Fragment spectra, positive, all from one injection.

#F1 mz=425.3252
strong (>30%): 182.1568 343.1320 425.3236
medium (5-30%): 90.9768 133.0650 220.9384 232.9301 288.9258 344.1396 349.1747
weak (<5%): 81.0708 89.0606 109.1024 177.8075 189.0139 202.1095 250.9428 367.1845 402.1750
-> Ion formula probably C23H46NaO5+. This scan alone may not settle the call. Some main peaks are unassigned, so the spectrum may be mixed. Observed at 4.7 min.

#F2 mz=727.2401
strong (>30%): 147.0442 [C9H7O2+] 245.0809 [C14H13O4+]
medium (5-30%): 119.0493 [C8H7O+] 148.0476 167.0705 [C9H11O3+] 181.0496 [C9H9O4+] 217.0866 [C13H13O3+] 246.0846 307.0953 339.1234 [C20H19O5+] 367.1179 [C21H19O6+] 368.1295 399.1440 [C22H23O7+] 400.1486 417.1539 [C22H25O8+] 563.1937 [C31H31O10+] 599.5046
weak (<5%): 81.0708 [C6H9+] 91.0552 [C7H7+] 95.0856 [C7H11+] 107.0504 230.0610 233.0843 279.1059 324.1042 352.1009 371.1563 384.1283
-> C40H39O13+; most likely C40H38O13 as [M+H]+. No structure assigned. Observed at 4.7 min.
Chance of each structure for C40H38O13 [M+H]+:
COc1cc(C2OC(c3cc(OC)c(O)c(OC)c3)C(COC(=O)C=Cc3ccc(O)cc3)C2COC(=O)C=Cc2ccc(O)cc2)cc(C=O)c1O 0.10
not listed 0.90

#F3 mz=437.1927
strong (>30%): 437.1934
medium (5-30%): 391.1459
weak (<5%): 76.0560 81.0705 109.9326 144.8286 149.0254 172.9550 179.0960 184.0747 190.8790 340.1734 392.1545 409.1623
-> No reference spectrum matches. No confident formula. Neutral losses: C2H4 to 409.1623. Low-mass fragments fit 81.0705 C6H9+. Observed at 4.6 min.

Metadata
Organism or sample type: Zea mays with Bacillus subtilis
Acquired on: Q-Exactive
Preparation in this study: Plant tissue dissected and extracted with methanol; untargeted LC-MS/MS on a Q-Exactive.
Material: corn plant tissue
Extract: methanol
Treatment: Bacillus subtilis inoculation
Data set: Corn-Bacillus Interaction V
